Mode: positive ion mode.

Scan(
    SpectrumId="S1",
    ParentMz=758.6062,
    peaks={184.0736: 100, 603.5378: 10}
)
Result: Ion formula probably C43H85NO7P+. Class: Glycerophospholipids.
Annotated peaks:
184.0736 C5H15NO4P+

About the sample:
Organism: Homo sapiens
Instrument: Thermo Q Exactive Orbitrap
Material: prostate cancer cells
Genotype: wild type control
Strain: 22Rv1
Extract: butanol-methanol 1:1
Sample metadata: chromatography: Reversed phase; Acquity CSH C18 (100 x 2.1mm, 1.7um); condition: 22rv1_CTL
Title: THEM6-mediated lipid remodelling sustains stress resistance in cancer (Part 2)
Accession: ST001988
